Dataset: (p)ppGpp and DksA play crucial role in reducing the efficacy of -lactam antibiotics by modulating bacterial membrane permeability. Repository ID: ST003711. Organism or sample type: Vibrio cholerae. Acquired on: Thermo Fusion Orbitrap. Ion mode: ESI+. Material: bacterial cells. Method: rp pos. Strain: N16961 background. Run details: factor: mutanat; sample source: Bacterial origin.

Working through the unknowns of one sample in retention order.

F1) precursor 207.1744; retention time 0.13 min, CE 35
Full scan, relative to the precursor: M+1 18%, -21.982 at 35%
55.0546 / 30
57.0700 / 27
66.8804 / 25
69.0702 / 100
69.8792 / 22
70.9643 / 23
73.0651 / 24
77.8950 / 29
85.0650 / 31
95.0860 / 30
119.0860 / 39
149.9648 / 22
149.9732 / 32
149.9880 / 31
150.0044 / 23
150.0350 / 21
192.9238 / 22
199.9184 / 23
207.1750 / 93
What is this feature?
Tentative composition C14H23O+. Confidence 0.74.
Peaks: 55.0546 C4H7+ loss of C10H16O | 57.0700 C4H9+ loss of C10H14O | 69.0702 C5H9+ loss of C9H14O | 73.0651 C4H9O+ loss of C10H14 | 85.0650 C5H9O+ loss of C9H14 | 95.0860 C7H11+ loss of C7H12O | 119.0860 C9H11+ loss of C5H12O | 207.1750 precursor

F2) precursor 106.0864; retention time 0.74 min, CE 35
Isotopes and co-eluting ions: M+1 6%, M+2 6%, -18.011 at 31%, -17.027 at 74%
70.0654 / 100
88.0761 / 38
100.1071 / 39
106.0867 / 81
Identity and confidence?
C4H12NO2+; most likely C4H11NO2 as [M+H]+. No structure assigned. Confidence 0.77.
Peaks: 70.0654 C4H8N+ loss of 2 H2O | 88.0761 C4H10NO+ loss of H2O | 106.0867 precursor
Chance of each structure for C4H11NO2 [M+H]+: 30% Diethanolamine, OCCNCCO | 10% 2-Amino-2-methyl-1,3-propanediol, CC(N)(CO)CO | 8% 1-aminobutane-1,3-diol, CC(O)CC(N)O | 52% other

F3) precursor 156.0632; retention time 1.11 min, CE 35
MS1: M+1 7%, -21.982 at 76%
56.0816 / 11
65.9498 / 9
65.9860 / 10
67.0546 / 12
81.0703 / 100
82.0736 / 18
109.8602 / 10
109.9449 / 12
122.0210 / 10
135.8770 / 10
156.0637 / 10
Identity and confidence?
Composition C5H11NNaO3+; not identified further. Another ion of the same compound would help confirm this. Some main peaks are unassigned, so the spectrum may be mixed.

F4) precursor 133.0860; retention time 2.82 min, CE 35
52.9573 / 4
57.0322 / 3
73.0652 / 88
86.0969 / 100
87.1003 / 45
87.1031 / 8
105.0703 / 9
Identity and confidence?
Precursor loses C2H4O2 to 73.0652. By mass alone: 73.0652 C4H9O+. The spectrum may be mixed.

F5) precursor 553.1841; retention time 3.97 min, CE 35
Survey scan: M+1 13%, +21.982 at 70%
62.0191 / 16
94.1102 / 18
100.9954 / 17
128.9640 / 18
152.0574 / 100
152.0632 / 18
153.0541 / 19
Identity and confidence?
No confident match or formula.

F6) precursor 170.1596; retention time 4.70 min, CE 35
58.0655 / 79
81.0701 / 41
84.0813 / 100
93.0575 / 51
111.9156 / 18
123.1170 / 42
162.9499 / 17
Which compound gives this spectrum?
No confident match or formula.

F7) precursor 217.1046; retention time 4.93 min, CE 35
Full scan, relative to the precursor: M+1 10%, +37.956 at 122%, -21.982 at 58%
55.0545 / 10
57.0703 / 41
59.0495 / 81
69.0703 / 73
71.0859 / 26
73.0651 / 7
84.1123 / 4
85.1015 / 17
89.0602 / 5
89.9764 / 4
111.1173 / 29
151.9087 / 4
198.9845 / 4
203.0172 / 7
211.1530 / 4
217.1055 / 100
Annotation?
Tentative formulas, best first: C8H18NaO5+ 0.66. The first would be C8H18O5 as [M+Na]+. If C8H18NaO5+: fragment formulas: 89.0602 C4H9O2+, 85.1015 C6H13+, 73.0651 C4H9O+, 71.0859 C5H11+, 69.0703 C5H9+, 59.0495 C3H7O+, 57.0703 C4H9+, 55.0545 C4H7+.

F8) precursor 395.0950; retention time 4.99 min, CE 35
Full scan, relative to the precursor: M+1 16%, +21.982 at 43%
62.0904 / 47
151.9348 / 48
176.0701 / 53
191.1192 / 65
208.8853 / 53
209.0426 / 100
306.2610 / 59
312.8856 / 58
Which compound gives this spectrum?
Tentative composition C16H20NaO10+. Another ion of the same compound would help confirm this. Some main peaks are unassigned, so the spectrum may be mixed.

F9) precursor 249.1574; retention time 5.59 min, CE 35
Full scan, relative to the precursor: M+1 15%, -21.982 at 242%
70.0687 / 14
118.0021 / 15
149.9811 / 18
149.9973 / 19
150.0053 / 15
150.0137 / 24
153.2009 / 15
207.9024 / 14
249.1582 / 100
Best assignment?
Composition C12H22N2NaO2+; not identified further. Another ion of the same compound would help confirm this. Some main peaks are unassigned, so the spectrum may be mixed.

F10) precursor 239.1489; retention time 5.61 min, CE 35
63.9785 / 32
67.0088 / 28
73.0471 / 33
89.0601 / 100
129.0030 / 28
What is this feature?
[M+H]+ of C10H22O6, probably pentaethylene glycol, OCCOCCOCCOCCOCCO. Class: Organooxygen compounds. A better scan would help confirm this. Confidence 0.84. The spectrum may be mixed.
Peaks: 89.0601 C4H9O2+ (piece *CCOCCO)
Chance of each structure for C10H22O6 [M+H]+: 84% pentaethylene glycol, OCCOCCOCCOCCOCCO | 16% other

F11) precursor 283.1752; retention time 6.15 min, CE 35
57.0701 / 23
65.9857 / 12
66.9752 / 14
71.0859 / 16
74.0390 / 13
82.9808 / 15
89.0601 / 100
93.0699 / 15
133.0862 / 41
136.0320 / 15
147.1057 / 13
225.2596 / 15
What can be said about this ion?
Tentatively Hexaethylene glycol, OCCOCCOCCOCCOCCOCCO or a related isomer (C12H26O7, [M+H]+). Class: Organooxygen compounds. Confidence 0.55. The spectrum may be mixed.
Peaks: 57.0701 C4H9+ | 71.0859 C5H11+ | 89.0601 C4H9O2+ loss of C8H18O5 | 93.0699 C7H9+ loss of C5H18O7 | 133.0862 C6H13O3+ loss of C6H14O4
Chance of each structure for C12H26O7 [M+H]+: 33% Hexaethylene glycol, OCCOCCOCCOCCOCCOCCO | 67% other

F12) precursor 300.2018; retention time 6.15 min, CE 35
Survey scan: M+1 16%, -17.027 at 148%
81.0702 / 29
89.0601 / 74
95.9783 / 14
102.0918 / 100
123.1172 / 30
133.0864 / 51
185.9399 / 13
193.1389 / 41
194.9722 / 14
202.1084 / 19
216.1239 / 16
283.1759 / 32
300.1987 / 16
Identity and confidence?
Tentative composition C12H30NO7+. Confidence 0.88.
Peaks: 81.0702 C6H9+ | 89.0601 C4H9O2+ | 123.1172 C9H15+ loss of C3H15NO7 | 133.0864 C6H13O3+ loss of C6H17NO4 | 202.1084 C9H16NO4+ loss of C3H14O3 | 216.1239 C10H18NO4+ loss of C2H12O3 | 283.1759 C12H27O7+ loss of NH3

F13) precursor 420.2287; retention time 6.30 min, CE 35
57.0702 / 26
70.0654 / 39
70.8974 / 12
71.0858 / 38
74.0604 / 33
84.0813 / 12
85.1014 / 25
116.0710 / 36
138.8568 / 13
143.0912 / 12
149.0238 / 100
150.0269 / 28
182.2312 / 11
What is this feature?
Reads as multiply charged ion. Another ion of the same compound would help confirm this. Confidence 0.90. The spectrum may be mixed.

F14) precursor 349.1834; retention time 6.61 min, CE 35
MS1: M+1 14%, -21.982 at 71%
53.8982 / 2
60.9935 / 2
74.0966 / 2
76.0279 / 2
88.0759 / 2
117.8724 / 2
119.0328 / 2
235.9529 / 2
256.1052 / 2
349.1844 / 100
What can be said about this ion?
Tentative composition C14H30NaO8+. Another ion of the same compound would help confirm this.

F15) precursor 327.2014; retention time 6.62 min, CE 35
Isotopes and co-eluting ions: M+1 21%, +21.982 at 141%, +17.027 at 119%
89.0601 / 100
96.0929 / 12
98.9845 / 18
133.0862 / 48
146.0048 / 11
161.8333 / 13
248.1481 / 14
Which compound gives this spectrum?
[M+H]+ of C14H30O8, probably heptaethylene glycol, OCCOCCOCCOCCOCCOCCOCCO. Class: Organooxygen compounds. Another ion of the same compound would help confirm this. Confidence 0.83.
Peaks: 89.0601 C4H9O2+ (piece *CCOCCO) | 133.0862 C6H13O3+ (piece *CCOCCOCCO)

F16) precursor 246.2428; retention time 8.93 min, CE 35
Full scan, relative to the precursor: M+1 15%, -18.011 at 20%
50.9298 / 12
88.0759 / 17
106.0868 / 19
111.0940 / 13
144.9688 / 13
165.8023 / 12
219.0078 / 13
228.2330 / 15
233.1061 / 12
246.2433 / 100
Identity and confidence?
Composition C14H32NO2+; not identified further.

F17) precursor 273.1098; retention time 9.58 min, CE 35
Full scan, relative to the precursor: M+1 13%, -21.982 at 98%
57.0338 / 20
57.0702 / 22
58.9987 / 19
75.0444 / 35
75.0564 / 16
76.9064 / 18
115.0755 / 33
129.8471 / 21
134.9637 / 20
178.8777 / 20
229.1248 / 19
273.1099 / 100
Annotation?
Composition C14H18NaO4+; not identified further. Another ion of the same compound would help confirm this.

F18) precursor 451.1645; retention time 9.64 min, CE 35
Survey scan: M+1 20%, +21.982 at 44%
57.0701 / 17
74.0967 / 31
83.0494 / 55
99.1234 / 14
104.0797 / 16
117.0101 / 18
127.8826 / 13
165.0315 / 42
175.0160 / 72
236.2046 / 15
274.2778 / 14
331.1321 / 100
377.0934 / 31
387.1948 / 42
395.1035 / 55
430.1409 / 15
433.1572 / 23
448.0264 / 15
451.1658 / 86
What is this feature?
Precursor loses C4H8 to 395.1035. By mass alone: 83.0494 C5H7O+, 74.0967 C4H12N+, 57.0701 C4H9+.

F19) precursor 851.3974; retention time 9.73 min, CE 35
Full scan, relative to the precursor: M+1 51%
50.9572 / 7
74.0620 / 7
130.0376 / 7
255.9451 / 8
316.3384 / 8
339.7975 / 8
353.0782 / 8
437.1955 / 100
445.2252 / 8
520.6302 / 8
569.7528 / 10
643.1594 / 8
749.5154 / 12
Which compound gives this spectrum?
Tentative composition C48H60NaO12+. A better scan would help confirm this. Confidence 0.72.
Peaks: 437.1955 C24H30NaO6+ | 445.2252 C25H33O7+
